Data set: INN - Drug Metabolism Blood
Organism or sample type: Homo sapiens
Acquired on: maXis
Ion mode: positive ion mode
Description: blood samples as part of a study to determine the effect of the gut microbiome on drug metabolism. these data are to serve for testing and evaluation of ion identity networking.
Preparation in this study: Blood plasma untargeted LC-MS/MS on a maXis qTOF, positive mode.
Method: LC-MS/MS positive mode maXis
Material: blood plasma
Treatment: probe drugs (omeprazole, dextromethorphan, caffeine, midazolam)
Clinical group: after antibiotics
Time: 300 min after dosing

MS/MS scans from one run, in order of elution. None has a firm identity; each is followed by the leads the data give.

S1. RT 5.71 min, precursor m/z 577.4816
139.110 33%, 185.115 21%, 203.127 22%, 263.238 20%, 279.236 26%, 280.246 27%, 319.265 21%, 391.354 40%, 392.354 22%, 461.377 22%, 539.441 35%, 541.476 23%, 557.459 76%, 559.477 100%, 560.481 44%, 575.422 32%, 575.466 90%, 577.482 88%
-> Ion formula probably C36H65O5+.

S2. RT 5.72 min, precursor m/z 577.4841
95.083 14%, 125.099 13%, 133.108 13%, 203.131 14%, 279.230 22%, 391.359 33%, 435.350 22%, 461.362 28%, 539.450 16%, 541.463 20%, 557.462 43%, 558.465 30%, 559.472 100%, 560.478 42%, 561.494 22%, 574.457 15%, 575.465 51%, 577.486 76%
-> Ion formula probably C36H65O5+. Confidence 0.80.
Fragment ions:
279.230 = C18H31O2+
391.359 = C26H47O2+
435.350 = C27H47O4+
461.362 = C29H49O4+
541.463 = C36H61O3+ (2 H2O lost)
559.472 = C36H63O4+ (H2O lost)
577.486 = C36H65O5+ precursor

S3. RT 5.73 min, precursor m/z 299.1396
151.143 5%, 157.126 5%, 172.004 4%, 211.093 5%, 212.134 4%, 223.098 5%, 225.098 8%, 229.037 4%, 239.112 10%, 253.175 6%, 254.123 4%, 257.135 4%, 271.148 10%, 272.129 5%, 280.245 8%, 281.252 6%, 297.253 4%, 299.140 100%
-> Ion formula probably C17H19N2O3+. This scan alone may not settle the call.

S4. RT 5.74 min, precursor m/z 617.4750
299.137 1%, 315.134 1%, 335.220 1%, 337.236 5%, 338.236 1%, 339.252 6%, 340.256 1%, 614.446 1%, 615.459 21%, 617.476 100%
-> C36H66NaO6+; most likely C36H66O6 as [M+Na]+. No structure assigned.

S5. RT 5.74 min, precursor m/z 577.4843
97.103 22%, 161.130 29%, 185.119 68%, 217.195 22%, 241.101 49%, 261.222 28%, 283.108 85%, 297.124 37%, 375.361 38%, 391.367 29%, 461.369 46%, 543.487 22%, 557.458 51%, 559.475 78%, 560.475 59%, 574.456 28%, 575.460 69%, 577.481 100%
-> Ion formula probably C36H65O5+.

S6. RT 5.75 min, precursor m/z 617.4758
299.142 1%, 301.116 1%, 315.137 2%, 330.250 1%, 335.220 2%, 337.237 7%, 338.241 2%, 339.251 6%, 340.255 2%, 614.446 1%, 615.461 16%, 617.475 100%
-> C36H66NaO6+; most likely C36H66O6 as [M+Na]+. No structure assigned.

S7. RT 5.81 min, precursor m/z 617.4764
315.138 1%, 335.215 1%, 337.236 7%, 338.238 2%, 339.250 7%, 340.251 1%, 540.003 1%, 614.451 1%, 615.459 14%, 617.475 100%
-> C36H66NaO6+; most likely C36H66O6 as [M+Na]+. No structure assigned.

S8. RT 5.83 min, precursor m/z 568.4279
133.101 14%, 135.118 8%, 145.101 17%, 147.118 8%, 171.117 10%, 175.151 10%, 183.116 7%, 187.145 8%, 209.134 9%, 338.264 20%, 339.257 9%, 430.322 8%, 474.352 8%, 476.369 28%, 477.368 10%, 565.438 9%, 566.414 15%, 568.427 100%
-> Precursor loses C3H9NO2 to 477.368. By mass alone: 135.118 C10H15+.

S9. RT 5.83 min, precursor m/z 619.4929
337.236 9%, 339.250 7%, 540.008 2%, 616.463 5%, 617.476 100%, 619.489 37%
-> Ion formula probably C36H68NaO6+. This ion alone may not settle the call.

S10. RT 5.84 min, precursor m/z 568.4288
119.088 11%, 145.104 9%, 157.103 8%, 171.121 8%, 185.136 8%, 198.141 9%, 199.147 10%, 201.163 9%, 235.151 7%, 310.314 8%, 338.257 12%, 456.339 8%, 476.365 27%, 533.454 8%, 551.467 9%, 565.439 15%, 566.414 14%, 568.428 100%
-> No confident match or formula.

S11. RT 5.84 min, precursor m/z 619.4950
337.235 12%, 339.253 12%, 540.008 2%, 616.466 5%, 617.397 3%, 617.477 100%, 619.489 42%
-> Ion formula probably C36H68NaO6+. This ion alone may not settle the call.

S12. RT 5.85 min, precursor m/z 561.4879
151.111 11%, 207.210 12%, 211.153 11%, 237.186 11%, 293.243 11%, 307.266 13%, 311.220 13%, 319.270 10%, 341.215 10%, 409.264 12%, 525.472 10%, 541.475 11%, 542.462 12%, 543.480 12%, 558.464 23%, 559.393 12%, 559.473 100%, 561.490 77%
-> Ion formula probably C36H65O4+.

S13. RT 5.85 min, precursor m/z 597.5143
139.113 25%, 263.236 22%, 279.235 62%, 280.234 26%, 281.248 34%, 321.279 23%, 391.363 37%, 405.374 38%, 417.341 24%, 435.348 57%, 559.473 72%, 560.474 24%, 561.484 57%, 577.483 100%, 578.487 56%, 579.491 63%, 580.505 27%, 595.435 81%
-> Ion formula probably C36H69O6+. This scan alone may not settle the call.

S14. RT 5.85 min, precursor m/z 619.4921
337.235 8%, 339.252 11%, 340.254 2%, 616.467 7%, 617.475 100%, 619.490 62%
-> Ion formula probably C36H68NaO6+. This ion alone may not settle the call.

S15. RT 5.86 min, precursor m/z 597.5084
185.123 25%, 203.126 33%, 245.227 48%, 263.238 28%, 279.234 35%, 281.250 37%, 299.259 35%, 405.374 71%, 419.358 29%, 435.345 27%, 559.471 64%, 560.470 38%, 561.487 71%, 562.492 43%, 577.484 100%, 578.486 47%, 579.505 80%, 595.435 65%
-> Ion formula probably C36H69O6+. This scan alone may not settle the call. Confidence 0.76.
Fragment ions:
203.126 = C10H19O4+
245.227 = C18H29+
263.238 = C18H31O+
279.234 = C18H31O2+
281.250 = C18H33O2+
299.259 = C18H35O3+
405.374 = C27H49O2+
561.487 = C36H65O4+ (2 H2O lost)
579.505 = C36H67O5+ (H2O lost)

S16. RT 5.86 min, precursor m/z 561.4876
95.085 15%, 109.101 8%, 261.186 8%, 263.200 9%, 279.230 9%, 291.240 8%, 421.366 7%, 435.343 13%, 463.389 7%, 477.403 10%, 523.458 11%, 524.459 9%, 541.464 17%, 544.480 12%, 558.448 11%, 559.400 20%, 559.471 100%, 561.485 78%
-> Ion formula probably C36H65O4+. This scan alone may not settle the call.

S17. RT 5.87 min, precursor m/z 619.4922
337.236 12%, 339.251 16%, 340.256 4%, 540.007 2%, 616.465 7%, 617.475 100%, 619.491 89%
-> Ion formula probably C36H68NaO6+. This ion alone may not settle the call.

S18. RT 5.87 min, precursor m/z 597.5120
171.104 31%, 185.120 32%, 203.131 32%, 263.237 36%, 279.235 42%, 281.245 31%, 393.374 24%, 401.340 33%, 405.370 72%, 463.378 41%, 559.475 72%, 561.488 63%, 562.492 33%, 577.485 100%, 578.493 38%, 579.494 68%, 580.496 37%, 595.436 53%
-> Ion formula probably C36H69O6+. This scan alone may not settle the call. Confidence 0.77.
Fragment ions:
171.104 = C9H15O3+
185.120 = C10H17O3+
263.237 = C18H31O+
279.235 = C18H31O2+
281.245 = C18H33O2+
393.374 = C26H49O2+
405.370 = C27H49O2+
561.488 = C36H65O4+ (2 H2O lost)
579.494 = C36H67O5+ (H2O lost)

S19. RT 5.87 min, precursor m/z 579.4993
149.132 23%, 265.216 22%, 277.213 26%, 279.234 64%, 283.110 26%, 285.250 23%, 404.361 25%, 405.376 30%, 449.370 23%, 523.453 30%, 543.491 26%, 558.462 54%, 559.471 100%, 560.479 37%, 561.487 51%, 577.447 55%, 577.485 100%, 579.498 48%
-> Ion formula probably C36H67O5+.

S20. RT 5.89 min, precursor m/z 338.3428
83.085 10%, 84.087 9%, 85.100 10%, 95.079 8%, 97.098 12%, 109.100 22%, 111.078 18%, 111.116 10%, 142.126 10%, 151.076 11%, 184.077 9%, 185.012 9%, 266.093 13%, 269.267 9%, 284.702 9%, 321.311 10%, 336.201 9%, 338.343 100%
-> By mass alone: 111.116 C8H15+, 85.100 C6H13+, 83.085 C6H11+.

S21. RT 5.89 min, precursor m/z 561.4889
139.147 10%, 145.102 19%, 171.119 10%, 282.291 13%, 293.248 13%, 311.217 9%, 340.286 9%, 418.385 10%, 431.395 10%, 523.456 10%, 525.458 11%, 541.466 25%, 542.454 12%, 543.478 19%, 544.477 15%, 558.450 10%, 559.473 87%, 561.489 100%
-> Ion formula probably C36H65O4+.

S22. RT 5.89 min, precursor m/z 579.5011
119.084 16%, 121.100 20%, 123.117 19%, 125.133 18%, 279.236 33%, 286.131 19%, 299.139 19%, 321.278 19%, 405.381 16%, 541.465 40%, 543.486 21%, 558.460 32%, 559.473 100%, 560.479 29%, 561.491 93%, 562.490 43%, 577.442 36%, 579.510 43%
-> Ion formula probably C36H67O5+.

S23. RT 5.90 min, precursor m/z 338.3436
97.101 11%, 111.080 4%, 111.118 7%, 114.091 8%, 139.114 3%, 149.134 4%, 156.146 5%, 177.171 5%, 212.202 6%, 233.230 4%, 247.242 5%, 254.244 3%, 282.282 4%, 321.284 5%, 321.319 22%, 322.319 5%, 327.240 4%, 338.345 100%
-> Likely the lipid FA 22:1 amide (C22H43NO, [M+H]+). Confidence 0.74.
Fragment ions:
97.101 = C7H13+
111.080 = C7H11O+
111.118 = C8H15+
114.091 = C6H12NO+
149.134 = C11H17+
212.202 = C13H26NO+
282.282 = C18H36NO+ (C4H8 lost)
321.319 = C22H41O+ (NH3 lost)
338.345 = C22H44NO+ precursor

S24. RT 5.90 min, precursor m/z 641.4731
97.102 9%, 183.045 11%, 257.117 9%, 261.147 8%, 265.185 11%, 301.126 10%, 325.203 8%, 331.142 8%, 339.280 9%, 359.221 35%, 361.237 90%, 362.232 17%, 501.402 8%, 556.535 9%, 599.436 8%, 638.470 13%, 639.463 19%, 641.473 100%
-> Ion formula probably C40H65O6+. This scan alone may not settle the call. Confidence 0.65.
Fragment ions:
97.102 = C7H13+
183.045 = C12H7O2+
257.117 = C16H17O3+
261.147 = C16H21O3+
301.126 = C21H17O2+
325.203 = C18H29O5+
359.221 = C22H31O4+
361.237 = C22H33O4+
599.436 = C37H59O6+ (C3H6 lost)
641.473 = C40H65O6+ precursor

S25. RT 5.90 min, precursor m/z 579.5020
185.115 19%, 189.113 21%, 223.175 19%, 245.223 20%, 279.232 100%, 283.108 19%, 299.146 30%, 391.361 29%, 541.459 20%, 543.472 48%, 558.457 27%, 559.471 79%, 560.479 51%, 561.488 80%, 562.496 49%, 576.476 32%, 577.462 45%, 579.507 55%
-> Ion formula probably C36H67O5+. This scan alone may not settle the call. Confidence 0.72.
Fragment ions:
185.115 = C10H17O3+
189.113 = C9H17O4+
279.232 = C18H31O2+
391.361 = C26H47O2+
543.472 = C36H63O3+ (2 H2O lost)
561.488 = C36H65O4+ (H2O lost)
